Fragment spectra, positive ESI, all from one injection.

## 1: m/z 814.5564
    86.097 524 "C5H12N+"
    91.929 139
    91.935 131
    146.982 140 "C2H5NaO4P+"
    184.074 619
    631.492 999
    632.492 288
    755.483 250 "C39H73NaO10P+ (loss of C3H9N)"
    756.486 93
    814.554 588 "C42H82NNaO10P+ (precursor)"
Call: Probably PC 34:1;O2, C42H82NO10P, as [M+Na]+. RT = 5.7 min

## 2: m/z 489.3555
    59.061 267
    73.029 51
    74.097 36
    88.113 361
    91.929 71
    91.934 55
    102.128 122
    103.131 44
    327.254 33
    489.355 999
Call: Ion formula probably C28H50NaO5+. This ion alone may not settle the call. RT = 5.7 min

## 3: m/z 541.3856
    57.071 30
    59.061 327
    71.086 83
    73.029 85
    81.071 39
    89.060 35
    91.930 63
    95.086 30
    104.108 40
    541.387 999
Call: Low-mass fragments fit 104.108 C5H14NO+, 95.086 C7H11+, 89.060 C4H9O2+, 81.071 C6H9+, 73.029 C3H5O2+, 71.086 C5H11+, 59.061 C2H7N2+, 57.071 C4H9+. Candidate ion formulas, none certain: C29H53N2O7+ (84% of fragment height). RT = 5.7 min

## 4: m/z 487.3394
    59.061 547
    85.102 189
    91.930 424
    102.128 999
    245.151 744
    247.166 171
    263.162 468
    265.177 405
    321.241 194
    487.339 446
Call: Ion formula probably C25H52KO6+. This ion alone may not settle the call. Some main peaks are unassigned, so the spectrum may be mixed. RT = 5.7 min

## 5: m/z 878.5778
    83.050 368 "C5H7O+"
    107.050 486 "C7H7O+"
    149.060 276 "C9H9O2+"
    163.112 999 "C11H15O+"
    219.175 491 "C15H23O+"
    415.175 656 "C23H27O7+"
    471.238 498
    527.301 486 "C31H43O7+"
    637.299 189 "C36H45O10+"
    693.360 222
Call: C52H80NO10+; most likely C52H76O10 as [M+NH4]+. No structure assigned. Class: Benzene and substituted derivatives. RT = 5.7 min

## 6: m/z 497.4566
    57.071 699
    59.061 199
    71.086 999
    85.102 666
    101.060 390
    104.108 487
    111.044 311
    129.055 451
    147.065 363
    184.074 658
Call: Low-mass fragments fit 104.108 C5H14NO+, 85.102 C6H13+, 71.086 C5H11+, 59.061 C2H7N2+, 57.071 C4H9+. RT = 5.7 min

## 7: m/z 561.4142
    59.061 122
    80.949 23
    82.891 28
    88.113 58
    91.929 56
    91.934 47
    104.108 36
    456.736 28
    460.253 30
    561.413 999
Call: Low-mass fragments fit 104.108 C5H14NO+, 88.113 C5H14N+, 59.061 C2H7N2+. RT = 5.7 min

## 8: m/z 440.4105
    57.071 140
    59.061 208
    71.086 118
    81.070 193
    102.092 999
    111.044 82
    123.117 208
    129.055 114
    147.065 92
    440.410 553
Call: Candidate ion formulas, none certain: C27H54NO3+ (82% of fragment height). Top candidate: [M+H]+ of C27H53NO3. If C27H54NO3+: fragment formulas: 129.055 C6H9O3+, 123.117 C9H15+, 111.044 C6H7O2+, 102.092 C5H12NO+, 81.070 C6H9+, 71.086 C5H11+, 57.071 C4H9+. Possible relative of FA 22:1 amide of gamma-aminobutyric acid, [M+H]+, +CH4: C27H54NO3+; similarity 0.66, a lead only. RT = 5.8 min

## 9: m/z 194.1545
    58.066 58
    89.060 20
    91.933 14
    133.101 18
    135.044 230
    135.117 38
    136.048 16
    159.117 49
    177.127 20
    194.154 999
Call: C12H20NO+; most likely C12H19NO as [M+H]+. No structure assigned. RT = 5.8 min

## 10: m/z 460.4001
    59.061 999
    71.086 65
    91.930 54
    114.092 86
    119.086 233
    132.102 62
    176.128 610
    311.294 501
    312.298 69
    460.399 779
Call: Low-mass fragments fit 119.086 C9H11+, 71.086 C5H11+, 59.061 C2H7N2+. RT = 5.8 min

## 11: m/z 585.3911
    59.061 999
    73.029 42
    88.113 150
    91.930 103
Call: Low-mass fragments fit 88.113 C5H14N+, 59.061 C2H7N2+. Candidate ion formulas, none certain: C34H53N2O6+ (77% of fragment height). RT = 5.8 min

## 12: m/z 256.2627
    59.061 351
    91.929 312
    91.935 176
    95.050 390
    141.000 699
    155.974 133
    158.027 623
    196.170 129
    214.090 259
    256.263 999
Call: Ion formula probably C16H34NO+. Some main peaks are unassigned, so the spectrum may be mixed. RT = 5.8 min

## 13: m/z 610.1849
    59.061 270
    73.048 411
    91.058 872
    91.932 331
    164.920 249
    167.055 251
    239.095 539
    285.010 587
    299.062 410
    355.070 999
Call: Likely siloxane background ion. RT = 5.8 min

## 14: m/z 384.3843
    59.050 82 "C3H7O+"
    72.081 85 "C4H10N+"
    81.070 115 "C6H9+"
    91.932 78
    100.113 668 "C6H14N+"
    103.076 472 "C5H11O2+"
    118.123 128 "C6H16NO+"
    311.295 537 "C20H39O2+ (loss of C4H11N)"
    338.341 121 "C22H44NO+ (loss of C2H6O)"
    384.383 999 "C24H50NO2+ (precursor)"
Call: [M+H]+ of C24H49NO2; a weak lead is Diethylaminoethyl stearate, CCCCCCCCCCCCCCCCCC(=O)OCCN(CC)CC or something close to it. Class: Fatty Acyls. RT = 5.9 min.
Possible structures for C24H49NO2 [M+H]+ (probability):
Diethylaminoethyl stearate, CCCCCCCCCCCCCCCCCC(=O)OCCN(CC)CC (0.59)
something else (0.41)

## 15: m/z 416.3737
    59.061 93
    70.066 161 "C4H8N+"
    85.066 76 "C5H9O+"
    88.076 180 "C4H10NO+"
    114.092 75 "C6H12NO+"
    119.086 999 "C9H11+"
    120.089 222
    132.102 826 "C6H14NO2+"
    311.295 556 "C20H39O2+"
    416.374 847 "C24H50NO4+ (precursor)"
Call: [M+H]+ of C24H49NO4; a weak lead is CCCCCCCCCCCCCCCCCC(=O)OCCN(CCO)CCO or something close to it. Class: Fatty Acyls. RT = 5.9 min.
Possible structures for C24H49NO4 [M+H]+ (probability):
CCCCCCCCCCCCCCCCCC(=O)OCCN(CCO)CCO (0.67)
something else (0.33)

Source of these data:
Sample origin: Homo sapiens
Mass spectrometer: Q-Exactive
Study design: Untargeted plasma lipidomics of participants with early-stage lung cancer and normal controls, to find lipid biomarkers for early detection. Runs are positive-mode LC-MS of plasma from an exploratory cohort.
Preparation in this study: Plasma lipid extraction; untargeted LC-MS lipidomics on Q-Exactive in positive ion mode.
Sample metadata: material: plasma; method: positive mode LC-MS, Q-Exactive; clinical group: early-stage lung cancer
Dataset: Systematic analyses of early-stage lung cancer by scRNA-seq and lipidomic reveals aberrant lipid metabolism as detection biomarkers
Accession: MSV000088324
